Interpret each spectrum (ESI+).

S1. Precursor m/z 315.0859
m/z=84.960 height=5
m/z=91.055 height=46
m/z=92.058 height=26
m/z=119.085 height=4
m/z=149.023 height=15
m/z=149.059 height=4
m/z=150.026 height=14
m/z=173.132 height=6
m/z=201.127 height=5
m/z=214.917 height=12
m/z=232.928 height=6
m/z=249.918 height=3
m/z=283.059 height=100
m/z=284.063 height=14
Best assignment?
Fragments with one fitting formula: 91.055 C7H7+. Retention 0.2 min.

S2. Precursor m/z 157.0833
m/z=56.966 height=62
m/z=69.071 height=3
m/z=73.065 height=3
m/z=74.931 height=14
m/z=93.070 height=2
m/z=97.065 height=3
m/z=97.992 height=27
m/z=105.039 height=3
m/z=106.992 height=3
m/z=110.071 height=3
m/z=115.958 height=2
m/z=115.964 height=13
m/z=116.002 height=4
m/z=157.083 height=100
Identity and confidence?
Fragments with one fitting formula: 110.071 C5H8N3+. Retention 1.0 min.

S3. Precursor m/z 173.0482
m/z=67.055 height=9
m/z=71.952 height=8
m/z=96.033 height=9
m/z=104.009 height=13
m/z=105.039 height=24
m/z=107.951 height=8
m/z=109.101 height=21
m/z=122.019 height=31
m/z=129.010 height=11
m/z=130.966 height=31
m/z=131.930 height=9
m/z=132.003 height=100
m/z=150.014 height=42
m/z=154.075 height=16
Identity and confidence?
Unassigned. Retention 0.9 min.

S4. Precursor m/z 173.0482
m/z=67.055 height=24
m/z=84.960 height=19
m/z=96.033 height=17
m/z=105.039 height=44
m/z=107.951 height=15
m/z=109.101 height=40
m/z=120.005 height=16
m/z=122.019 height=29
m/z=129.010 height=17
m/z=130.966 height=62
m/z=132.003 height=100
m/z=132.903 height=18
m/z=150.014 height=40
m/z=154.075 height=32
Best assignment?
Unassigned. Retention 0.2 min.

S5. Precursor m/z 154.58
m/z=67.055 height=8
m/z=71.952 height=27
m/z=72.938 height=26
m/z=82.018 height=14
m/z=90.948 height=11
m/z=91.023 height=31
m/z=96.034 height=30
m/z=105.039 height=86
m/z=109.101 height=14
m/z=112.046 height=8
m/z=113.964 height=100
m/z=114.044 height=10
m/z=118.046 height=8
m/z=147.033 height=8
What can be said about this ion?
No annotation. Retention 0.8 min.

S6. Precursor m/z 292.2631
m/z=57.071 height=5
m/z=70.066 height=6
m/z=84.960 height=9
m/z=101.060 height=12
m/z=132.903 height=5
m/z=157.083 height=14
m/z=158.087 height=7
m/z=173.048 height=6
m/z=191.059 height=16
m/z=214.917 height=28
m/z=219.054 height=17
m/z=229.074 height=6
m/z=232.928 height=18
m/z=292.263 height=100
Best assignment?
Not annotated. Retention 0.4 min.

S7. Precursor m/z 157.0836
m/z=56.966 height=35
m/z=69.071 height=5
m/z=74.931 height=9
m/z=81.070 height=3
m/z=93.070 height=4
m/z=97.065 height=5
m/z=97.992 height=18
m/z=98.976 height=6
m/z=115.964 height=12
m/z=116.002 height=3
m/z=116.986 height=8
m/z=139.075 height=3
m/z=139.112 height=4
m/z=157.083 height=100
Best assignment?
Unknown. Retention 0.0 min.

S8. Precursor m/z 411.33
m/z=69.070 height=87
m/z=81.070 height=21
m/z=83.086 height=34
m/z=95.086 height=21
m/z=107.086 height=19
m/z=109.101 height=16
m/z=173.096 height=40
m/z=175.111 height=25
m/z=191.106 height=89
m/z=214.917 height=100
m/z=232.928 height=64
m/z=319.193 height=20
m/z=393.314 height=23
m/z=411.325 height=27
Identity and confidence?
Fragments with one fitting formula: 109.101 C8H13+, 107.086 C8H11+, 95.086 C7H11+. Retention 0.1 min.

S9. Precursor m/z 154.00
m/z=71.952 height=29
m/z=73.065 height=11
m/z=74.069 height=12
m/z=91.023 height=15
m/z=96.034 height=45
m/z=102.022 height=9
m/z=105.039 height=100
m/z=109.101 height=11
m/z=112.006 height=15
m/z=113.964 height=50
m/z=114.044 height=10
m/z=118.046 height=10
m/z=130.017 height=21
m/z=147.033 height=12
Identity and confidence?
Unknown. Retention 0.3 min.

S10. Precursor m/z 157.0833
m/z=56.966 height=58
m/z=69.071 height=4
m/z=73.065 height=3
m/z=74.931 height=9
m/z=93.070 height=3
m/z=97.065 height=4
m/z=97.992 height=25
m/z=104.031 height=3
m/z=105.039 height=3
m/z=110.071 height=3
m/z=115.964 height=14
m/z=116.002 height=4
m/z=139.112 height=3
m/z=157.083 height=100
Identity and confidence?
Fragments with one fitting formula: 110.071 C5H8N3+. Retention 0.4 min.

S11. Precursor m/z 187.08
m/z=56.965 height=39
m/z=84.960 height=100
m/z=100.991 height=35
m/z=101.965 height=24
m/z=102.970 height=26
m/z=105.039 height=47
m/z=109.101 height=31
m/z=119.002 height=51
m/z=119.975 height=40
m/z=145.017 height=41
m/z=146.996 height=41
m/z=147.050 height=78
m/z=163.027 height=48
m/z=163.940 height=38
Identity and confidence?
Fragments with one fitting formula: 109.101 C8H13+. Retention 0.1 min.

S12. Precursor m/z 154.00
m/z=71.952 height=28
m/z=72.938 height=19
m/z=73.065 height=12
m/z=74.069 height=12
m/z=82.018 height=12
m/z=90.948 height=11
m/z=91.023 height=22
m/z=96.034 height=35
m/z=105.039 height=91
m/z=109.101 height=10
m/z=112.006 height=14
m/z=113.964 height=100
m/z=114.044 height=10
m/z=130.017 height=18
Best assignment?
No annotation. Retention 1.0 min.

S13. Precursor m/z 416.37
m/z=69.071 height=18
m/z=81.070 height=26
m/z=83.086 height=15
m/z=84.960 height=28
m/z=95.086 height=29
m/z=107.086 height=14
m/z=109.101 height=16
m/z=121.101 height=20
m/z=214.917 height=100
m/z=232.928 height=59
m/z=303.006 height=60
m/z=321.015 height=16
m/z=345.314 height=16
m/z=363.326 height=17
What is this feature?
Fragments with one fitting formula: 109.101 C8H13+, 107.086 C8H11+, 95.086 C7H11+. Retention 0.6 min.

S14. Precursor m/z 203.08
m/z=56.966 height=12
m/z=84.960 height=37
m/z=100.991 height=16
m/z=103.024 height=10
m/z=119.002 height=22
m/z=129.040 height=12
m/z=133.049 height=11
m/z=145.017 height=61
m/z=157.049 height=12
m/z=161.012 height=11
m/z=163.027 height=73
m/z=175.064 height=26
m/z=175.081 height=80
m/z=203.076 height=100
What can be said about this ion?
Fragments with one fitting formula: 133.049 C5H9O4+. Retention 0.1 min.

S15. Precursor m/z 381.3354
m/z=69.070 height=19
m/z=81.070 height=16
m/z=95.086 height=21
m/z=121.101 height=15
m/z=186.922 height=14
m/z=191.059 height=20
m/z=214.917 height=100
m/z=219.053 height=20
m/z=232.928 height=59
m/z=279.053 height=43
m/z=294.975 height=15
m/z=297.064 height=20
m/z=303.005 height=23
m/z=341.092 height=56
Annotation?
No annotation. Retention 0.6 min.

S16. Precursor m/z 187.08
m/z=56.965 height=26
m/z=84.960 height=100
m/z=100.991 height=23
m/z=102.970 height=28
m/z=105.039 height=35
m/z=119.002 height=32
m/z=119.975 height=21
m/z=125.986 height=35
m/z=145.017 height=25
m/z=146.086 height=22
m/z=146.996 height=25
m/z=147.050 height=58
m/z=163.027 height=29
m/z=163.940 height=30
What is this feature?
No confident match or formula. Retention 0.9 min.

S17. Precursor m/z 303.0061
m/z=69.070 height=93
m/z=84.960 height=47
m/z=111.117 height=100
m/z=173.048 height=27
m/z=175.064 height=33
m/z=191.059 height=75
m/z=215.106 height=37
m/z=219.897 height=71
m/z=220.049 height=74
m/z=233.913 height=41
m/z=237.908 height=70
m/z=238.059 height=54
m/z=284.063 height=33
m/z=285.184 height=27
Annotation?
Unassigned. Retention 0.2 min.

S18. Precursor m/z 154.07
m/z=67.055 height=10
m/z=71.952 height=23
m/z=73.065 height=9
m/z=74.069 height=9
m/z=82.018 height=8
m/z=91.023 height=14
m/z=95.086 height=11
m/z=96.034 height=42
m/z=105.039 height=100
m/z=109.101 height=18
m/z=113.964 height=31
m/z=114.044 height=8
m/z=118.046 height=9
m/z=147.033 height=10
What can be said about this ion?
Fragments with one fitting formula: 95.086 C7H11+. Retention 0.1 min.

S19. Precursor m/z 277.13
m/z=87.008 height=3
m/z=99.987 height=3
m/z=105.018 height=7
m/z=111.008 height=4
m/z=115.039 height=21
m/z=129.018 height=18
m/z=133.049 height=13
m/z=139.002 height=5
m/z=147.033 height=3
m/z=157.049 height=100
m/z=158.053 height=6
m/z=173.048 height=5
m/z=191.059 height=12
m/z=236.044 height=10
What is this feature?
Fragments with one fitting formula: 133.049 C5H9O4+, 129.018 C5H5O4+, 115.039 C5H7O3+. Retention 0.8 min.

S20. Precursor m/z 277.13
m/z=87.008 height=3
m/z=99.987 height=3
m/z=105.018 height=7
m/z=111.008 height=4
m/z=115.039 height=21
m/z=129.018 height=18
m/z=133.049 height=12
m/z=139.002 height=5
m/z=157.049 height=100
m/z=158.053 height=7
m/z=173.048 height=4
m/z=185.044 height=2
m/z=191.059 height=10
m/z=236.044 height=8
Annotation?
Fragments with one fitting formula: 133.049 C5H9O4+, 129.018 C5H5O4+, 115.039 C5H7O3+. Retention 0.4 min.

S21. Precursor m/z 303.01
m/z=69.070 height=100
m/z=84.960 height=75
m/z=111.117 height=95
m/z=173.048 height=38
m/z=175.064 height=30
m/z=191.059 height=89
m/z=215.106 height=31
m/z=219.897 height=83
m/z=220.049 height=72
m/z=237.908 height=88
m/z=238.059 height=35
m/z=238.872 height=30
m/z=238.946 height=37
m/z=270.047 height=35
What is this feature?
Not annotated. Retention 0.6 min.

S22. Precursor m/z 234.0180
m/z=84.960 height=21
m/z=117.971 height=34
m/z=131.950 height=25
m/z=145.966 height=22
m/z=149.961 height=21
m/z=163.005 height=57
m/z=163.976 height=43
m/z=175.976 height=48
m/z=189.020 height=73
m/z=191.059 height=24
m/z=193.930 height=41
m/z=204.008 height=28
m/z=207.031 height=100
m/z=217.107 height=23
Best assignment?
Likely iron adduct ion: FeC5H12N3O4+. Retention 0.9 min.

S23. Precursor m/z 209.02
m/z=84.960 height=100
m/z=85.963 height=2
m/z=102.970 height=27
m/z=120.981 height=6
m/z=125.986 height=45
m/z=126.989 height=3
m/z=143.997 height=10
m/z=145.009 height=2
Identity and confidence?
Likely inorganic or metal-containing ion. Retention 1.0 min.

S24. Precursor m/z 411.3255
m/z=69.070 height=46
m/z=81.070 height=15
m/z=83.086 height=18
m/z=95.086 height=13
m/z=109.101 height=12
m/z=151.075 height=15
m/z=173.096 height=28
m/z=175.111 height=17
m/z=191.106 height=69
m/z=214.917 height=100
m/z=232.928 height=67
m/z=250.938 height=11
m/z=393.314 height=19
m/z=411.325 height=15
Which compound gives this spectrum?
Fragments with one fitting formula: 109.101 C8H13+, 95.086 C7H11+. Retention 0.9 min.

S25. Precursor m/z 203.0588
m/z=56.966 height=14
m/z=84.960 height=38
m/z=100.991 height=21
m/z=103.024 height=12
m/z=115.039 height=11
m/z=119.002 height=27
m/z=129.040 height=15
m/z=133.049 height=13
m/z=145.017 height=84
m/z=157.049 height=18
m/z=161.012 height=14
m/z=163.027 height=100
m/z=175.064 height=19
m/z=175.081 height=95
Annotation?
Unknown. Retention 0.4 min.

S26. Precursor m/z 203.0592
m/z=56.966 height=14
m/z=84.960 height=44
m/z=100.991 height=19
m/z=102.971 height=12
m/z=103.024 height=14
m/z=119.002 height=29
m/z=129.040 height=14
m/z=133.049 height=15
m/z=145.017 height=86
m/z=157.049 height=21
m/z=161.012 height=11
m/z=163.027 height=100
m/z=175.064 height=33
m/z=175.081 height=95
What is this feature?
No annotation. Retention 0.0 min.

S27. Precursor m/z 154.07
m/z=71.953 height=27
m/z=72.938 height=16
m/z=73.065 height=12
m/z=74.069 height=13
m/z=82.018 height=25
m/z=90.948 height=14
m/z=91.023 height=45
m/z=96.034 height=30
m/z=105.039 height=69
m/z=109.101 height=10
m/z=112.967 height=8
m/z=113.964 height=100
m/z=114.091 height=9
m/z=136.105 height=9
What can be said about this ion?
No confident match or formula. Retention 0.8 min.

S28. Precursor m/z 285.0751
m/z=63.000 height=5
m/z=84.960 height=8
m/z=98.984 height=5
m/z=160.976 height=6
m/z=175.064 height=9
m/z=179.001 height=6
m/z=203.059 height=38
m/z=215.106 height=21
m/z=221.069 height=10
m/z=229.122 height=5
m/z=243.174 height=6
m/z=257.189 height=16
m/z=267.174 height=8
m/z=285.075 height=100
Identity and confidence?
Likely calcium adduct ion: CaC8H18N2O5Na+. Retention 0.2 min.

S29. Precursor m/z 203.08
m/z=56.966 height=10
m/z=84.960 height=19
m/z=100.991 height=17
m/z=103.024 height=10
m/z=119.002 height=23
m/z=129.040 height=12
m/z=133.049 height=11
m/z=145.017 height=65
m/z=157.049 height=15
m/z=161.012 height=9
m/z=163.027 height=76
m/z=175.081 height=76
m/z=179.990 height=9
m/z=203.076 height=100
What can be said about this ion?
Fragments with one fitting formula: 157.049 C7H9O4+, 133.049 C5H9O4+. Retention 0.8 min.

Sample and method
Species: Aspergillus wentii
Mass spectrometer: Q Exactive
Data set: FAC-MS A terreus
Keywords: FAC-MS
